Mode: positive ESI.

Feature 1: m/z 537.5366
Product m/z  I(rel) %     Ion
281.2972     20.0         C18H37N2+
282.2810     100.0        C18H36NO+
283.2837     22.6
299.3084     19.0         C18H39N2O+
300.3130     4.5
537.5349     48.4         C34H69N2O2+ (precursor)
Identity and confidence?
Tentatively N-[2-(hexadecanoylamino)ethyl]hexadecanamide, CCCCCCCCCCCCCCCC(=O)NCCNC(=O)CCCCCCCCCCCCCCC or a related isomer (C34H68N2O2, [M+H]+). Likely class: Fatty Acyls. Confidence 0.68. It comes off at 12.4 min.
Structure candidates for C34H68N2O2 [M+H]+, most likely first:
  N-[2-(hexadecanoylamino)ethyl]hexadecanamide, CCCCCCCCCCCCCCCC(=O)NCCNC(=O)CCCCCCCCCCCCCCC: 68%
  not listed: 32%

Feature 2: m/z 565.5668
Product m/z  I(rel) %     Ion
281.3007     15.1
282.2800     100.0        C18H36NO+
283.2832     24.5
284.2870     4.8
299.3064     20.5         C18H39N2O+
300.3046     3.7
309.3260     22.5
310.3122     98.9         C20H40NO+
311.3116     25.8
312.3178     4.0
327.3386     13.5         C20H43N2O+
565.5687     76.2         C36H73N2O2+ (precursor)
Which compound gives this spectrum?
[M+H]+ of C36H72N2O2; probably N-[2-(hexadecanoylamino)ethyl]octadecanamide, CCCCCCCCCCCCCCCCCC(=O)NCCNC(=O)CCCCCCCCCCCCCCC or a near isomer. Likely class: Fatty Acyls. This scan alone may not settle the call. Confidence 0.73. It comes off at 12.3 min.
Structure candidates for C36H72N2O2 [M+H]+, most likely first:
  N-[2-(hexadecanoylamino)ethyl]octadecanamide, CCCCCCCCCCCCCCCCCC(=O)NCCNC(=O)CCCCCCCCCCCCCCC: 73%
  not listed: 27%

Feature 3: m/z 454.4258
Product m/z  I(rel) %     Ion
79.0607      7.1
86.0953      8.0
138.1293     25.1         C9H16N+
166.1183     22.9
184.1351     27.6         C10H18NO2+
193.0374     7.4
198.0184     6.6
268.2928     8.8
270.3206     22.3
271.3215     15.4
409.4196     9.4
414.2690     6.9
436.3030     11.1
436.4202     100.0        C28H54NO2+ (loss of H2O)
436.8273     11.3
437.4198     13.5
438.4200     8.0
454.4278     49.1         C28H56NO3+ (precursor)
Which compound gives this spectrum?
Tentative composition C28H56NO3+. Confidence 0.86. It comes off at 11.9 min.

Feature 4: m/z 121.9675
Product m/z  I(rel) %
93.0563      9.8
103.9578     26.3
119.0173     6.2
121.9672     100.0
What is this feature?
Likely inorganic or metal-containing ion. This scan alone may not settle the call. Confidence 0.73. It comes off at 12.1 min.

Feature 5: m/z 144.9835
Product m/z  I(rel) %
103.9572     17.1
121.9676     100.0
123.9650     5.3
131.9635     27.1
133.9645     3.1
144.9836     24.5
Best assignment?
Probably not a sample metabolite as such: chromium adduct ion, CrC2H7NO3+. This scan alone may not settle the call. Confidence 0.83. It comes off at 12.4 min.

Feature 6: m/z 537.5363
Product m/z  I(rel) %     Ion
281.2971     17.9         C18H37N2+
282.2803     100.0        C18H36NO+
283.2840     24.9
299.3085     14.3         C18H39N2O+
537.5364     46.1         C34H69N2O2+ (precursor)
Best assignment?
Tentatively N-[2-(hexadecanoylamino)ethyl]hexadecanamide, CCCCCCCCCCCCCCCC(=O)NCCNC(=O)CCCCCCCCCCCCCCC or a related isomer (C34H68N2O2, [M+H]+). Likely class: Fatty Acyls. Confidence 0.68. It comes off at 12.4 min.
Structure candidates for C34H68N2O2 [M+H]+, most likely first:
  N-[2-(hexadecanoylamino)ethyl]hexadecanamide, CCCCCCCCCCCCCCCC(=O)NCCNC(=O)CCCCCCCCCCCCCCC: 68%
  not listed: 32%

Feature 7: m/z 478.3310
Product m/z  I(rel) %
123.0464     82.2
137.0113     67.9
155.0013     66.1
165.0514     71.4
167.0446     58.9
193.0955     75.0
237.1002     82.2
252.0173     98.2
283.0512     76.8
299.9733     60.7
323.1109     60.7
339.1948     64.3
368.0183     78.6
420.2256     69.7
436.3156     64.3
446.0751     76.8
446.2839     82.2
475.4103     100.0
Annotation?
Tentative composition C24H49NO6P+. This scan alone may not settle the call. It comes off at 12.1 min.

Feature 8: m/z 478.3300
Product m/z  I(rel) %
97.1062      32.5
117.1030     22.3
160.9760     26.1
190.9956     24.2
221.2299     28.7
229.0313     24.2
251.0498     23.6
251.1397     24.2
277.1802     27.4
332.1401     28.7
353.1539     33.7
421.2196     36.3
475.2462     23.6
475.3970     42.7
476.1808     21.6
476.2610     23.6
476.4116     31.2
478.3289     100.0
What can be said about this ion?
Tentative composition C24H49NO6P+. This scan alone may not settle the call. It comes off at 12.3 min.

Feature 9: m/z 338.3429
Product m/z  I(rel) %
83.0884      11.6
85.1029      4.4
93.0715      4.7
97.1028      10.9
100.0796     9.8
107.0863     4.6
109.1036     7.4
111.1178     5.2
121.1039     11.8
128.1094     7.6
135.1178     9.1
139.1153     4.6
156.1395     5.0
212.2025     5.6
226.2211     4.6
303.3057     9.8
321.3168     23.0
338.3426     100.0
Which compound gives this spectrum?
Ion formula C22H44NO+; adduct and structure open. This scan alone may not settle the call. It comes off at 11.9 min.

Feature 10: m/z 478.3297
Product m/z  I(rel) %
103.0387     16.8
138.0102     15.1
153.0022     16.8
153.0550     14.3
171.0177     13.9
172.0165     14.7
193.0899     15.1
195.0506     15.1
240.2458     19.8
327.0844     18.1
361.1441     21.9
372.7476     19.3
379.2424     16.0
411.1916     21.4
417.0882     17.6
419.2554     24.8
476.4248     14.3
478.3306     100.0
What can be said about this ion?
Tentative composition C24H49NO6P+. This scan alone may not settle the call. It comes off at 12.3 min.

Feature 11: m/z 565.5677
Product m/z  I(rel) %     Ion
281.2984     11.2         C18H37N2+
282.2803     91.4         C18H36NO+
283.2852     15.3
299.3129     16.8
300.3100     8.8
309.3253     20.0
310.3124     100.0        C20H40NO+
311.3135     25.3
327.3364     15.1
328.3354     8.4
329.3512     3.2
565.5678     84.0         C36H73N2O2+ (precursor)
Annotation?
Tentatively N-[2-(hexadecanoylamino)ethyl]octadecanamide, CCCCCCCCCCCCCCCCCC(=O)NCCNC(=O)CCCCCCCCCCCCCCC or a related isomer (C36H72N2O2, [M+H]+). This scan alone may not settle the call. Confidence 0.61. It comes off at 12.3 min.
Structure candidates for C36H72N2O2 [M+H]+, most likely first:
  N-[2-(hexadecanoylamino)ethyl]octadecanamide, CCCCCCCCCCCCCCCCCC(=O)NCCNC(=O)CCCCCCCCCCCCCCC: 61%
  not listed: 39%

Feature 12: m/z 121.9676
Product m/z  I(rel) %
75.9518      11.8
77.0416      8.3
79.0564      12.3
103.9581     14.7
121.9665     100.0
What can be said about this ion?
Likely inorganic or metal-containing ion. This scan alone may not settle the call. Confidence 0.67. It comes off at 12.0 min.

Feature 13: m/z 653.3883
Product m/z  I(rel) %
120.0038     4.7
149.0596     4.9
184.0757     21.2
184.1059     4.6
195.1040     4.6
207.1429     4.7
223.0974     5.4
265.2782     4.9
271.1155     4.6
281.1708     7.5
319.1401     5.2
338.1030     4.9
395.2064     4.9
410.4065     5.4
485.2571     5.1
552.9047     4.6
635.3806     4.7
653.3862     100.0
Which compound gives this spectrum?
Neutral losses: H2O to 635.3806. No confident formula. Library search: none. It comes off at 12.0 min.

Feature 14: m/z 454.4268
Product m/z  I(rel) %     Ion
123.0445     8.7          C7H7O2+
138.1298     15.9
166.1232     23.7         C10H16NO+
167.1258     10.3
184.1335     36.1         C10H18NO2+
223.1185     4.9
268.2965     6.7
270.3188     27.4         C18H40N+
271.3174     19.9
375.2038     5.3
408.4262     13.0
409.4305     5.6
417.2326     4.9
436.2863     5.2
436.4166     100.0        C28H54NO2+ (loss of H2O)
437.4185     34.5
438.4262     6.9
454.4291     72.5         C28H56NO3+ (precursor)
Best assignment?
Tentative composition C28H56NO3+. This scan alone may not settle the call. Confidence 0.88. It comes off at 11.9 min.

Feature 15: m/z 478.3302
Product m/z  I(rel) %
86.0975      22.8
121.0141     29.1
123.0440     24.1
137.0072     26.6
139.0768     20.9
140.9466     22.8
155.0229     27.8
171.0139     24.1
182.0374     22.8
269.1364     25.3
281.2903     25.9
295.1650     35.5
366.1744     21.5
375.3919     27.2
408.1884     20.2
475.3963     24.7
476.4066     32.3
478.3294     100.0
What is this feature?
Tentative composition C24H49NO6P+. This scan alone may not settle the call. It comes off at 12.3 min.

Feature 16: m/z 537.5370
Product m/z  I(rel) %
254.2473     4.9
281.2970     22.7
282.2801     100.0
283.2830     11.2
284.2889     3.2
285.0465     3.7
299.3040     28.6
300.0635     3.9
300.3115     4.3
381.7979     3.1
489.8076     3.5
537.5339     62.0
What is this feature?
Ranked ion formulas (unconfirmed): C34H69N2O2+ (score 0.19, explains 39%). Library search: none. It comes off at 12.4 min.

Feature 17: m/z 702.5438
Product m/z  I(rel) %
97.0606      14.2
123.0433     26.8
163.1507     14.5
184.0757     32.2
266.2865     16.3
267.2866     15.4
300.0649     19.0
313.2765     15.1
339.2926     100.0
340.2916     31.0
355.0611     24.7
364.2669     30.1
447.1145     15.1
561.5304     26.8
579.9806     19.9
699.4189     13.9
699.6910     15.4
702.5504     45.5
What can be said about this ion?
Tentative composition C39H77NO7P+. It comes off at 11.9 min.

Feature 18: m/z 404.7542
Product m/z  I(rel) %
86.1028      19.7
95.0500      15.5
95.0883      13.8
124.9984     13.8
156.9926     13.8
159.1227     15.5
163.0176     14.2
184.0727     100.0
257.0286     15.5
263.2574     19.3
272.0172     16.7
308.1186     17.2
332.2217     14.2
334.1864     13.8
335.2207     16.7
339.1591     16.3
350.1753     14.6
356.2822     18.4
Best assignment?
No confident formula. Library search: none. It comes off at 12.3 min.

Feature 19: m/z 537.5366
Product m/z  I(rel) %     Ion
151.1528     3.2
167.0707     3.5
199.1038     3.4
256.2632     3.6
267.0318     8.2
274.8134     3.6
281.2956     19.1         C18H37N2+
282.2816     100.0        C18H36NO+
283.2806     18.2
299.3067     18.4         C18H39N2O+
336.7985     3.4
351.1588     3.3
489.8123     5.4
508.8214     3.9
535.2999     3.2
537.5380     31.0         C34H69N2O2+ (precursor)
Identity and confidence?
Tentative composition C34H69N2O2+. This scan alone may not settle the call. Confidence 0.74. It comes off at 12.3 min.
Structure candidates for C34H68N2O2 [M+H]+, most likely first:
  N-[2-(hexadecanoylamino)ethyl]hexadecanamide, CCCCCCCCCCCCCCCC(=O)NCCNC(=O)CCCCCCCCCCCCCCC: 13%
  2-hexyl-N-[2-(2-hexyldecanoylamino)ethyl]decanamide, CCCCCCCCC(CCCCCC)C(=O)NCCNC(=O)C(CCCCCC)CCCCCCCC: 4%
  not listed: 83%

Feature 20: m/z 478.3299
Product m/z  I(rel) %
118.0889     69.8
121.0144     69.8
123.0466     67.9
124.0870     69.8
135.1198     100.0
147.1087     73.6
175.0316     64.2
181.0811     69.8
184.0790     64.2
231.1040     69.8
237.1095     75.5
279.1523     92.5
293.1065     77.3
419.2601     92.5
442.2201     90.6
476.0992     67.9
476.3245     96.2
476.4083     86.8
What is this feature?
Tentative composition C24H49NO6P+. This scan alone may not settle the call. It comes off at 12.0 min.

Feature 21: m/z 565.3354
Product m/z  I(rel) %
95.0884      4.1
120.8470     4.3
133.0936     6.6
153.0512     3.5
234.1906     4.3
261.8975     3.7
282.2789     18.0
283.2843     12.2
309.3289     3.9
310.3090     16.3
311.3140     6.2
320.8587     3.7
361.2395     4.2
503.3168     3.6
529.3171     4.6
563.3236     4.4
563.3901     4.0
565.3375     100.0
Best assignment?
Neutral losses: 2 H2O to 529.3171. No confident formula. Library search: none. It comes off at 12.1 min.

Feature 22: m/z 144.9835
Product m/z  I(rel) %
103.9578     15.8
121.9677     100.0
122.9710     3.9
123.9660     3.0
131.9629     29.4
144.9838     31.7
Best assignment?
Probably not a sample metabolite as such: chromium adduct ion, CrC2H7NO3+. This scan alone may not settle the call. Confidence 0.81. It comes off at 12.4 min.

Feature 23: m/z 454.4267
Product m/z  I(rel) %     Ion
99.1223      3.6
121.1051     6.3
138.1284     21.2         C9H16N+
166.1247     25.7
184.1350     35.3         C10H18NO2+
185.1365     10.1
268.3013     7.7          C18H38N+
270.3186     40.5         C18H40N+
324.3309     4.4
329.1517     4.1
408.4145     9.3
408.4454     4.5
418.1940     3.7
435.3025     3.7
436.4174     100.0        C28H54NO2+ (loss of H2O)
437.4208     35.8
438.4183     7.4
454.4259     77.1         C28H56NO3+ (precursor)
What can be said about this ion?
Ion formula C28H56NO3+; adduct and structure open. This scan alone may not settle the call. Confidence 0.93. It comes off at 11.9 min.

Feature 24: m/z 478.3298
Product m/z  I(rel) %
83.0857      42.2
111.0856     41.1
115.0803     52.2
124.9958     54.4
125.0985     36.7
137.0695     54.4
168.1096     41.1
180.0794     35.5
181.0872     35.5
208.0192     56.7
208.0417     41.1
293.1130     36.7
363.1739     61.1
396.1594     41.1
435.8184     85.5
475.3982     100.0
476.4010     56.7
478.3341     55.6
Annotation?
Tentative composition C24H49NO6P+. This scan alone may not settle the call. It comes off at 12.0 min.

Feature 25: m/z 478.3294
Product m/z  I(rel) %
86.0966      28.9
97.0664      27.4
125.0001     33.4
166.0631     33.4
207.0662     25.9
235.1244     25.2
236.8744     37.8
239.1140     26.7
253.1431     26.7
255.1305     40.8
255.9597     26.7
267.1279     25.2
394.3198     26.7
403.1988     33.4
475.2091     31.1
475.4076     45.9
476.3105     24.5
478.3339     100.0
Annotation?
Tentative composition C24H49NO6P+. It comes off at 12.3 min.

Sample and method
Acquired on: maXis 4G
Run type: blank
Dataset: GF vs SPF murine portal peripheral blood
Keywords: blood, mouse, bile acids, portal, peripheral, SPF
